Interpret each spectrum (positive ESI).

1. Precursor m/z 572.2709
strong (>30%): 167.0706 [C9H11O3+]
medium (5-30%): 193.0862 [C11H13O3+] 163.0756 [C10H11O2+] 405.1915 [C22H29O7+] 355.1546 181.0862 [C10H13O3+] 168.0739 161.0600 [C10H9O2+] 387.1807
weak (<5%): 233.1176 [C14H17O3+] 131.0494 [C9H7O+] 179.0705 [C10H11O3+] 151.0756 [C9H11O2+] 237.1125
-> [M+NH4]+ of C27H38O12; a weak lead is Ssioriside, COc1cc(CC(CO)C(COC2OCC(O)C(O)C2O)Cc2cc(OC)c(O)c(OC)c2)cc(OC)c1O or something close to it. Elutes at 2.2 min.
Chance of each structure for C27H38O12 [M+NH4]+: Ssioriside, COc1cc(CC(CO)C(COC2OCC(O)C(O)C2O)Cc2cc(OC)c(O)c(OC)c2)cc(OC)c1O: 0.69; other: 0.31

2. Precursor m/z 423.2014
strong (>30%): 167.0705 [C9H11O3+]
medium (5-30%): 193.0861 [C11H13O3+] 163.0756 [C10H11O2+] 168.0738 161.0600 [C10H9O2+] 131.0493 [C9H7O+] 181.0861 [C10H13O3+] 107.0493 [C7H7O+]
weak (<5%): 133.0649 [C9H9O+] 151.0756 187.0756 233.1176
-> Tentatively 5,5'-Dimethoxysecoisolariciresinol, COc1cc(CC(CO)C(CO)Cc2cc(OC)c(O)c(OC)c2)cc(OC)c1O (C22H30O8, [M+H]+). Elutes at 2.2 min.
Chance of each structure for C22H30O8 [M+H]+: 5,5'-Dimethoxysecoisolariciresinol, COc1cc(CC(CO)C(CO)Cc2cc(OC)c(O)c(OC)c2)cc(OC)c1O: 0.56; COc1cc(CC(O)C(O)CC(O)CCc2cc(OC)c(O)c(OC)c2)ccc1O: 0.04; other: 0.40

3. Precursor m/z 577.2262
strong (>30%): 577.2266 [C27H38NaO12+ (precursor)]
medium (5-30%): 151.0392 [C8H7O3+] 316.0612 267.1571 [C13H24NaO4+] 163.1118 [C11H15O+]
weak (<5%): 85.0286 [C4H5O2+] 243.0836 [C9H16NaO6+] 123.0442 [C7H7O2+] 293.1381 286.0499 89.0598 [C4H9O2+] 189.0521 [C9H10NaO3+] 333.1308 [C16H22NaO6+] 233.1179 [C14H17O3+]
-> Ion C27H38NaO12+, likely [M+Na]+ of C27H38O12; structure open. This scan alone may not settle the call. Elutes at 2.2 min.
Chance of each structure for C27H38O12 [M+Na]+: Ssioriside, COc1cc(CC(CO)C(COC2OCC(O)C(O)C2O)Cc2cc(OC)c(O)c(OC)c2)cc(OC)c1O: 0.34; other: 0.66

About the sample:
Sample origin: Homo sapiens
Acquired on: Q Exactive
Run details: time: day 1; method: C18 reverse phase, positive ESI, Q Exactive; material: oral cavity swab; extract: ethanol-water (9:1)
